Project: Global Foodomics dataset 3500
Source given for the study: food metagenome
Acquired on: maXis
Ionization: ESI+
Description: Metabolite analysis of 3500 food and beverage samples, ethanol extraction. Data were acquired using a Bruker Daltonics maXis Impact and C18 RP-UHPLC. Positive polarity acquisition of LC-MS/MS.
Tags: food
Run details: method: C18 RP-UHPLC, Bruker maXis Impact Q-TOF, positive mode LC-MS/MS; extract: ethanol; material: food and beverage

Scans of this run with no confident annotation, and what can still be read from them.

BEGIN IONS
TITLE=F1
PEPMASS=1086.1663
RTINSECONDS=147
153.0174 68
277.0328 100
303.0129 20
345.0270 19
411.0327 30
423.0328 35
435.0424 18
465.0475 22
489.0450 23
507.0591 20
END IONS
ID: C46H40NO30+; most likely C46H36O30 as [M+NH4]+. No structure assigned. Likely class: Tannins. A better scan would help confirm this. Estimated probability 0.86.
Peak assignments: m/z 153.0174 C7H5O4+; m/z 277.0328 C13H9O7+; m/z 345.0270 C9H13O14+; m/z 411.0327 C20H11O10+; m/z 423.0328 C21H11O10+; m/z 465.0475 C16H17O16+

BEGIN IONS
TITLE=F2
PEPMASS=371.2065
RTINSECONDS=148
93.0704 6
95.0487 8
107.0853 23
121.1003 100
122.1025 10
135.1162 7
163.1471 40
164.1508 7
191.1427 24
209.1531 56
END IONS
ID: C19H31O7+; most likely C19H30O7 as [M+H]+. No structure assigned. Estimated probability 0.82.
Peak assignments: m/z 93.0704 C7H9+; m/z 95.0487 C6H7O+; m/z 107.0853 C8H11+; m/z 121.1003 C9H13+; m/z 135.1162 C10H15+; m/z 163.1471 C12H19+; m/z 191.1427 C13H19O+; m/z 209.1531 C13H21O2+

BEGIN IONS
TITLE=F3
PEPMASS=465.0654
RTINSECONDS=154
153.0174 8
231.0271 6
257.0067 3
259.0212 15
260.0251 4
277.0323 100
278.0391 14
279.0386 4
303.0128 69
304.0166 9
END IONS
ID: C20H17O13+; most likely C20H16O13 as [M+H]+. No structure assigned. Estimated probability 0.85.
Peak assignments: m/z 153.0174 C7H5O4+; m/z 231.0271 C12H7O5+; m/z 259.0212 C13H7O6+; m/z 277.0323 C13H9O7+; m/z 278.0391 C13H10O7+•

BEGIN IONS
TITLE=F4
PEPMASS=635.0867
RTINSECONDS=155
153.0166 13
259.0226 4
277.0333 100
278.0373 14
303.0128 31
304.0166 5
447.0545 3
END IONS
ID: C27H23O18+; most likely C27H22O18 as [M+H]+. No structure assigned. Estimated probability 0.96.
Chance of each structure for C27H22O18 [M+H]+: Corilagin, O=C(OC1OC2COC(=O)c3cc(O)c(O)c(O)c3-c3c(cc(O)c(O)c3O)C(=O)OC(C2O)C1O)c1cc(O)c(O)c(O)c1: 30%; Strictinin, O=C(OC1OC2COC(=O)c3cc(O)c(O)c(O)c3-c3c(cc(O)c(O)c3O)C(=O)OC2C(O)C1O)c1cc(O)c(O)c(O)c1: 9%; O=C(OC(C(=O)CO)C1OC(=O)c2cc(O)c(O)c(O)c2-c2c(cc(O)c(O)c2O)C(=O)OCC1O)c1cc(O)c(O)c(O)c1: 3%; not listed: 58%
Peak assignments: m/z 153.0166 C7H5O4+; m/z 259.0226 C13H7O6+; m/z 277.0333 C13H9O7+

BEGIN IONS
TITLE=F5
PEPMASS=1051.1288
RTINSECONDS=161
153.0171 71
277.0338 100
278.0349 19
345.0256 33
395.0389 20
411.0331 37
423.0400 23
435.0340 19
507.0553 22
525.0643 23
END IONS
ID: Best ion formula, uncertain: C46H35O29+. Estimated probability 0.69.
Peak assignments: m/z 153.0171 C7H5O4+; m/z 277.0338 C13H9O7+; m/z 395.0389 C20H11O9+; m/z 411.0331 C20H11O10+; m/z 507.0553 C25H15O12+

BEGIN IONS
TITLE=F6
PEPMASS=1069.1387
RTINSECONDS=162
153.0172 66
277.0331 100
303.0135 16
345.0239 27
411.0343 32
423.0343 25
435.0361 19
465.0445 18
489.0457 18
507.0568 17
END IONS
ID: C46H37O30+; most likely C46H36O30 as [M+H]+. No structure assigned. Estimated probability 0.75.
Peak assignments: m/z 153.0172 C7H5O4+; m/z 277.0331 C13H9O7+; m/z 345.0239 C16H9O9+; m/z 411.0343 C20H11O10+; m/z 423.0343 C21H11O10+; m/z 435.0361 C15H15O15+; m/z 465.0445 C23H13O11+

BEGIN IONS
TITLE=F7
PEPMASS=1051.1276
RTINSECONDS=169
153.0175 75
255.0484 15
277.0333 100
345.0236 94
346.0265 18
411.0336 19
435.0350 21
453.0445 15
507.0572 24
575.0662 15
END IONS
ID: Best ion formula, uncertain: C46H35O29+. Estimated probability 0.69.
Peak assignments: m/z 153.0175 C7H5O4+; m/z 255.0484 C11H11O7+; m/z 277.0333 C13H9O7+; m/z 345.0236 C16H9O9+; m/z 411.0336 C20H11O10+; m/z 453.0445 C22H13O11+; m/z 507.0572 C18H19O17+

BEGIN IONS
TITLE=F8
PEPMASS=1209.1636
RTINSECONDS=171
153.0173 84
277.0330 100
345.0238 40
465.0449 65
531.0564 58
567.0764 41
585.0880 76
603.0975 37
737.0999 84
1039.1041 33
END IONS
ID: C56H41O31+; most likely C56H40O31 as [M+H]+. No structure assigned. Likely class: Tannins. Estimated probability 0.76.
Chance of each structure for C56H40O31 [M+H]+: Stenophyllanin A, O=C(OC1COC(=O)c2cc(O)c(O)c(O)c2-c2c(cc(O)c(O)c2O)C(=O)OC1C1OC(=O)c2cc(O)c(O)c(O)c2-c2c(O)c(O)c(O)c3c2C(=O)OC1C3c1c(O)cc(O)c2c1OC(c1ccc(O)c(O)c1)C(O)C2)c1cc(O)c(O)c(O)c1: 40%; O=C(OC1COC(=O)c2cc(O)c(O)c(O)c2-c2c(cc(O)c(O)c2O)C(=O)OC1C1OC(=O)c2cc(O)c(O)c(O)c2-c2c(O)c(O)c(O)c3c2C(=O)OC1C3c1c(O)cc2c(c1O)CC(O)C(c1ccc(O)c(O)c1)O2)c1cc(O)c(O)c(O)c1: 19%; not listed: 41%
Peak assignments: m/z 153.0173 C7H5O4+; m/z 277.0330 C13H9O7+; m/z 345.0238 C16H9O9+; m/z 465.0449 C23H13O11+; m/z 1039.1041 C48H31O27+
